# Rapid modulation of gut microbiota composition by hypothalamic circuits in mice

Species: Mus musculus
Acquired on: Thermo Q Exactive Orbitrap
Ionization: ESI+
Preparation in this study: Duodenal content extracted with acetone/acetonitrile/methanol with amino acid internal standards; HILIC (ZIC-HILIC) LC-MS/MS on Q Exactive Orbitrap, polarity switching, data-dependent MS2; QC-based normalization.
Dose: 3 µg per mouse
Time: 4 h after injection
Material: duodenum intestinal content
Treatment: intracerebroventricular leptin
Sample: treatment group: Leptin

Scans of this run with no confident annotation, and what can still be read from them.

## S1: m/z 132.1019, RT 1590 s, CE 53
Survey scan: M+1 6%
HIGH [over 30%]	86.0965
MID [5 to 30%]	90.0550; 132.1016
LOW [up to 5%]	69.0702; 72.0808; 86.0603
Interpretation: Tentatively Leucine, CC(C)CC(N)C(=O)O or a related isomer (C6H13NO2, [M+H]+). Likely class: Carboxylic acids and derivatives. Confidence 0.55.
Fragment ions: m/z 69.0702 C5H9+ loss of CH5NO2; m/z 86.0965 C5H12N+ loss of CH2O2; m/z 90.0550 C3H8NO2+ loss of C3H6; m/z 132.1016 C6H14NO2+ precursor
Structure candidates for C6H13NO2 [M+H]+, most likely first: Leucine, CC(C)CC(N)C(=O)O, p=0.55; Isoleucine, CCC(C)C(N)C(=O)O, p=0.06; not listed, p=0.39

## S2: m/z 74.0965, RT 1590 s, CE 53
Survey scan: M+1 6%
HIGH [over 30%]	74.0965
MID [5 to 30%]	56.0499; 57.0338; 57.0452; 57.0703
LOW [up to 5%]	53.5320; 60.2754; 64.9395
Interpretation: The ion is C4H12N+.

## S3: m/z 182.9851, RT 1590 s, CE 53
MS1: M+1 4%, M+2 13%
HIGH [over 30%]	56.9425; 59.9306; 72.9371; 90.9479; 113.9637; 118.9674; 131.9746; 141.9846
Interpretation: Reads as inorganic or metal-containing ion. Confidence 0.80.

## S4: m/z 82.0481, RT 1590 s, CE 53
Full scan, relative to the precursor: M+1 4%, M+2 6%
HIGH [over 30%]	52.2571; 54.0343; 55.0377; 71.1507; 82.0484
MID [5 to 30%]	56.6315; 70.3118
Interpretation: The ion is C4H5N2+. What was isolated is the M+1 isotope of that ion.

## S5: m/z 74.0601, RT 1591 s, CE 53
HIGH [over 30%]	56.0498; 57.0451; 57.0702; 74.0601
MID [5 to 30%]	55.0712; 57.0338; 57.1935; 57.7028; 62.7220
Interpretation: C3H8NO+; most likely C3H7NO as [M+H]+. No structure assigned. This scan alone may not settle the call. Confidence 0.90. The spectrum may be mixed.
Fragment ions: m/z 56.0498 C3H6N+ loss of H2O; m/z 57.0338 C3H5O+ loss of NH3; m/z 74.0601 C3H8NO+ precursor
Structure candidates for C3H7NO [M+H]+, most likely first: Dimethylformamide, CN(C)C=O, p=0.23; N-Methylacetamide, CNC(C)=O, p=0.06; Aminoacetone, CC(=O)CN, p=0.06; Acetone oxime, CC(C)=NO, p=0.05; Oxazolidine, C1COCN1, p=0.04; not listed, p=0.56

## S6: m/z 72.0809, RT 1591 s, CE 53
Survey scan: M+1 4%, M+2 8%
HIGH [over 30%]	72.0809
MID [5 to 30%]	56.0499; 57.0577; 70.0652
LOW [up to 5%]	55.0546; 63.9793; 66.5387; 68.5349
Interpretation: The ion is C4H10N+. May be an in-source fragment. Confidence 1.00.
Fragment ions: m/z 55.0546 C4H7+ loss of NH3; m/z 56.0499 C3H6N+ loss of CH4; m/z 72.0809 C4H10N+ precursor

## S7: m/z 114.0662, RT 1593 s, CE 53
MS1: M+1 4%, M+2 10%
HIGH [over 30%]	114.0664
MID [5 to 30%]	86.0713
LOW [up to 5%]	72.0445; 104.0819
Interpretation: Likely Creatinine, CN1CC(=O)NC1=N (C4H7N3O, [M+H]+). Confidence 0.71.
Fragment ions: m/z 72.0445 C3H6NO+ loss of CH2N2; m/z 86.0713 C3H8N3+ loss of CO; m/z 114.0664 C4H8N3O+ precursor
Structure candidates, most likely first: Creatinine, CN1CC(=O)NC1=N as [M+H]+, p=0.71; Creatine, CN(CC(=O)O)C(=N)N as [M+H-H2O]+, p=0.05; not listed, p=0.24

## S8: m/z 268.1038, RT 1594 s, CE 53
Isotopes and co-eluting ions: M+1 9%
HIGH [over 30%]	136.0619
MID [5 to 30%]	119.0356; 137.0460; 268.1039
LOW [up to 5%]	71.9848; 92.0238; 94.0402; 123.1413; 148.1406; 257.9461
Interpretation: Likely Adenosine, Nc1ncnc2c1ncn2C1OC(CO)C(O)C1O (C10H13N5O4, [M+H]+). Likely class: Purine nucleosides. Confidence 0.84.
Fragment ions: m/z 119.0356 C5H3N4+; m/z 136.0619 C5H6N5+ protonated adenine; m/z 137.0460 C5H5N4O+; m/z 268.1039 C10H14N5O4+ precursor
Structure candidates for C10H13N5O4 [M+H]+, most likely first: Adenosine, Nc1ncnc2c1ncn2C1OC(CO)C(O)C1O, p=0.84; not listed, p=0.16

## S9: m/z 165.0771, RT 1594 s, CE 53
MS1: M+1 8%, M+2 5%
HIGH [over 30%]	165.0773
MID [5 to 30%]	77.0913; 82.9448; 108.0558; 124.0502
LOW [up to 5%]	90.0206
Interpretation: The ion is C7H9N4O+. Confidence 0.98.
Fragment ions: m/z 108.0558 C5H6N3+ loss of C2H3NO; m/z 124.0502 C5H6N3O+ loss of C2H3N; m/z 165.0773 C7H9N4O+ precursor

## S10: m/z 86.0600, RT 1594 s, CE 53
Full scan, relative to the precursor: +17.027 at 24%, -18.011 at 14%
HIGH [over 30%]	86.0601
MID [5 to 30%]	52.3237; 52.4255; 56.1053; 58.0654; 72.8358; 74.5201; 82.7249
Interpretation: The ion is C4H8NO+. This scan alone may not settle the call.

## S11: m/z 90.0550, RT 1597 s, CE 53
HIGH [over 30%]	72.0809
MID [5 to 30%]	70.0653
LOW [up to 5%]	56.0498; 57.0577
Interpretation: The ion is C3H8NO2+. Some main peaks are unassigned, so the spectrum may be mixed. The spectrum may be mixed.

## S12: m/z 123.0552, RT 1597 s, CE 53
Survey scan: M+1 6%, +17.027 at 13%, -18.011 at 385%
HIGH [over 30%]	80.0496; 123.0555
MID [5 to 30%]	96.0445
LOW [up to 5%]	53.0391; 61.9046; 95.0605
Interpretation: Likely Nicotinamide, NC(=O)c1cccnc1 (C6H6N2O, [M+H]+). Likely class: Pyridines and derivatives. Confidence 0.71.
Fragment ions: m/z 53.0391 C4H5+ loss of C2H2N2O; m/z 80.0496 C5H6N+ loss of HNCO; m/z 95.0605 C5H7N2+ loss of CO; m/z 96.0445 C5H6NO+ loss of HCN; m/z 123.0555 C6H7N2O+ precursor
Structure candidates for C6H6N2O [M+H]+, most likely first: Nicotinamide, NC(=O)c1cccnc1, p=0.71; Isonicotinamide, NC(=O)c1ccncc1, p=0.04; not listed, p=0.25

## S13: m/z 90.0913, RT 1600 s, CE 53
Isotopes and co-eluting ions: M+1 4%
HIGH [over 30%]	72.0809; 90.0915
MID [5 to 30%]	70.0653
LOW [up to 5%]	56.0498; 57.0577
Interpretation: Likely Dimethylethanolamine, CN(C)CCO (C4H11NO, [M+H]+). Likely class: Organonitrogen compounds. Confidence 0.77.
Fragment ions: m/z 72.0809 C4H10N+ loss of H2O; m/z 90.0915 C4H12NO+ precursor
Structure candidates for C4H11NO [M+H]+, most likely first: Dimethylethanolamine, CN(C)CCO, p=0.77; not listed, p=0.23

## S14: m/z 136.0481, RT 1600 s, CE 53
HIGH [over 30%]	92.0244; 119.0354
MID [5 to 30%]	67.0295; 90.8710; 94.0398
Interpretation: The ion is C4H7N3NaO+. This ion alone may not settle the call. The spectrum may be mixed.

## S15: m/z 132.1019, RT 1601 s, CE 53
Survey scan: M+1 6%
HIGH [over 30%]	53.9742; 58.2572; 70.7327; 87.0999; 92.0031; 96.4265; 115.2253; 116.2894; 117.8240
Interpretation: The ion is C6H14NO2+. Some main peaks are unassigned, so the spectrum may be mixed.

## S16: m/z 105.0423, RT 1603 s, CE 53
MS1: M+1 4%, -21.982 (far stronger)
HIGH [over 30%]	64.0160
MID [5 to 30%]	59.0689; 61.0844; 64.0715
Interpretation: Ion formula probably C4H6N2Na+. This scan alone may not settle the call. Confidence 0.75.
Fragment ions: m/z 64.0160 C2H3NNa+ loss of C2H3N

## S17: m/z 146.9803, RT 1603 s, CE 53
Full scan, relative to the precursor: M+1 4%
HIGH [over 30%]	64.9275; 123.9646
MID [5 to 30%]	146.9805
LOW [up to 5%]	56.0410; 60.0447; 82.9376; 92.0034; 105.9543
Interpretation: Reads as inorganic or metal-containing ion. Confidence 0.80.

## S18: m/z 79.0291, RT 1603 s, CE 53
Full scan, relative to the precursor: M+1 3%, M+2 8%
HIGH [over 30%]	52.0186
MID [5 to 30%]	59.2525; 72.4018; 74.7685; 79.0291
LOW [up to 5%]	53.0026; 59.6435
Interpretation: C4H3N2+; most likely C4H2N2 as [M+H]+. No structure assigned. Confidence 0.84.
Fragment ions: m/z 52.0186 C3H2N+ loss of HCN; m/z 79.0291 C4H3N2+ precursor

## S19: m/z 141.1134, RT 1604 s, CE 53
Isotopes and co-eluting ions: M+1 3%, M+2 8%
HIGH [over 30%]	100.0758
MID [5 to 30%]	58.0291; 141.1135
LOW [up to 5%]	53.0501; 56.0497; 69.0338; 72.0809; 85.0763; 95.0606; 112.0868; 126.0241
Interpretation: The ion is C6H13N4+.
